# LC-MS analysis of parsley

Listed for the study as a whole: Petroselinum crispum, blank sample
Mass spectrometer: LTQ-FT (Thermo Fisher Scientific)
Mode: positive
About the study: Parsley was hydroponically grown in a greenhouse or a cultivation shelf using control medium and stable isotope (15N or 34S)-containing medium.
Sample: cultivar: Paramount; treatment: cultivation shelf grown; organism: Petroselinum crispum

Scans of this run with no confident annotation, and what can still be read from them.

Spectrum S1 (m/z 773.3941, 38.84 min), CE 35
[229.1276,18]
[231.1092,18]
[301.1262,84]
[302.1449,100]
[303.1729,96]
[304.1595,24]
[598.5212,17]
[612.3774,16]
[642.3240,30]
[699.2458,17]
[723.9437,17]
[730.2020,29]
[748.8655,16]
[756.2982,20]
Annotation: Ion formula probably C38H61O16+. A better scan would help confirm this. Some main peaks are unassigned, so the spectrum may be mixed.

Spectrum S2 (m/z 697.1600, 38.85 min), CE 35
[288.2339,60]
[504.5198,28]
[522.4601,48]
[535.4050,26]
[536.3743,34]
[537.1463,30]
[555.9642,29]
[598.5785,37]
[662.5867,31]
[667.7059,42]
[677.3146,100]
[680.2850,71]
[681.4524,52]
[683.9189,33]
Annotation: Ion formula probably C30H33O19+. A better scan would help confirm this. Some main peaks are unassigned, so the spectrum may be mixed.

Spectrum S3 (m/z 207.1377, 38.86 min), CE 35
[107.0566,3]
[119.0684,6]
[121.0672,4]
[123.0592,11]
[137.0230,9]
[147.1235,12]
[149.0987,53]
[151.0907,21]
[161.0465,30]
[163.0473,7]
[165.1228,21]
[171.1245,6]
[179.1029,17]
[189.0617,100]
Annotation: Ion formula probably C13H19O2+. The call may need more than this one scan. Some main peaks are unassigned, so the spectrum may be mixed.

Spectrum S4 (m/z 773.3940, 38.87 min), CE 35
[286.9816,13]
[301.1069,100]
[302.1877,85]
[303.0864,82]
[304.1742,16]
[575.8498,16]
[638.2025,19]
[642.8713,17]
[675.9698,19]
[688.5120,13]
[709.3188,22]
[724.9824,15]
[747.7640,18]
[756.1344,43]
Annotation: Ion formula probably C38H61O16+. A better scan would help confirm this.
Peaks:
m/z 301.1069 C17H17O5+
m/z 302.1877 C19H26O3+•
m/z 303.0864 C16H15O6+

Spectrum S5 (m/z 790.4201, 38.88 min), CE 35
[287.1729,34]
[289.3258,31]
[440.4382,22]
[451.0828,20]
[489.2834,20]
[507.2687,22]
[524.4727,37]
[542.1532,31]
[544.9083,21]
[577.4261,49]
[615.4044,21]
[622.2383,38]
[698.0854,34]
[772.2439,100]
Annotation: Ion formula probably C38H64NO16+. Another ion of the same compound would help confirm this. Some main peaks are unassigned, so the spectrum may be mixed.

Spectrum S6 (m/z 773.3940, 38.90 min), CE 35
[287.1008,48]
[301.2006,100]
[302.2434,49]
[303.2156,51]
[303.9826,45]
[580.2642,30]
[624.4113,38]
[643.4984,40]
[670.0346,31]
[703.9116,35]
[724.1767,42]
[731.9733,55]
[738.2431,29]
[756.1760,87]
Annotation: Ion formula probably C38H61O16+. A better scan would help confirm this. Some main peaks are unassigned, so the spectrum may be mixed.

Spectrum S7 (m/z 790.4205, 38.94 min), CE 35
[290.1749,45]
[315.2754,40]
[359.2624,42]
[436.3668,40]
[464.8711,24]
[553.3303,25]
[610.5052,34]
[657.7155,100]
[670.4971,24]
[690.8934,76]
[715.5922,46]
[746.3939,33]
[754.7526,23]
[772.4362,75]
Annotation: Ion formula probably C38H64NO16+. Another ion of the same compound would help confirm this. Some main peaks are unassigned, so the spectrum may be mixed.

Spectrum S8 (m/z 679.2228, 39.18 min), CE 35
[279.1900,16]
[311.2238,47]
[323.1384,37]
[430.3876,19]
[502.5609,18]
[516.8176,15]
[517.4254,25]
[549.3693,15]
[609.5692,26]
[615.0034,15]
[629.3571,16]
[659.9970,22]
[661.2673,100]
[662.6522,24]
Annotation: Ion formula probably C30H40NaO16+. A better scan would help confirm this. Some main peaks are unassigned, so the spectrum may be mixed.

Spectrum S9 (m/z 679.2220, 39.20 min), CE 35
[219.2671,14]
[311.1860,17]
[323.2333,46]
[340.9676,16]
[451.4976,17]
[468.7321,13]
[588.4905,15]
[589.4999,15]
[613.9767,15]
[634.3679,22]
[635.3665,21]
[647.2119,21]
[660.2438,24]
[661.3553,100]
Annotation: Ion formula probably C30H40NaO16+. A better scan would help confirm this. Some main peaks are unassigned, so the spectrum may be mixed.

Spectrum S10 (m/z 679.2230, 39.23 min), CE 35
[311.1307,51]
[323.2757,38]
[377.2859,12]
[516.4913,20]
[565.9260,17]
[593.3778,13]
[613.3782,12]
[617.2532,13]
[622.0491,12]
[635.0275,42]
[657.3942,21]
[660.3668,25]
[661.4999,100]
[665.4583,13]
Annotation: Ion formula probably C30H40NaO16+. A better scan would help confirm this. Some main peaks are unassigned, so the spectrum may be mixed.

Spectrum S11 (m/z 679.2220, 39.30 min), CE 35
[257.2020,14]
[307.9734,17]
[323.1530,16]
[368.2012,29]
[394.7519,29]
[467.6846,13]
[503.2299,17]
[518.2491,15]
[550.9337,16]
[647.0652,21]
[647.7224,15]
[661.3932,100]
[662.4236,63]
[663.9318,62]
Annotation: Ion formula probably C30H40NaO16+. A better scan would help confirm this. Some main peaks are unassigned, so the spectrum may be mixed.

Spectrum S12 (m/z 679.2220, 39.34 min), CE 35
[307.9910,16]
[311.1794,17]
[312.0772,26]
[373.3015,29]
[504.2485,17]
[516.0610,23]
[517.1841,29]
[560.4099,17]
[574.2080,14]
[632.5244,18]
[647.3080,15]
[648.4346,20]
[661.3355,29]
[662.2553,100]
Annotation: Ion formula probably C30H40NaO16+. A better scan would help confirm this. Some main peaks are unassigned, so the spectrum may be mixed.

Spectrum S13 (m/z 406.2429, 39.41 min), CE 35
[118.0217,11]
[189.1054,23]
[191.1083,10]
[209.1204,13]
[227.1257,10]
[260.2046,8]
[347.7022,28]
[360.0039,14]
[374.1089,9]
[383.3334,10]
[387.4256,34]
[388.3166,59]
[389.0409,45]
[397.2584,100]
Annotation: Ion formula probably C19H36NO8+. The call may need more than this one scan. Some main peaks are unassigned, so the spectrum may be mixed.

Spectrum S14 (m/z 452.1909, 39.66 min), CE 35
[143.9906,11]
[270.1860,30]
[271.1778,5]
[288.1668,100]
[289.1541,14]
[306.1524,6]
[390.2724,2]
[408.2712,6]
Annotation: No confident match or formula.

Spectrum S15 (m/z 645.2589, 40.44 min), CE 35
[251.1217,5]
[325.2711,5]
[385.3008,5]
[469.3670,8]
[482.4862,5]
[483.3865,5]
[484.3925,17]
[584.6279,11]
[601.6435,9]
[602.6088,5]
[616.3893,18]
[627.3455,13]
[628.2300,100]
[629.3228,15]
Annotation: Candidate ion formulas, none certain: C31H41N4O9S+ (38% of fragment height).
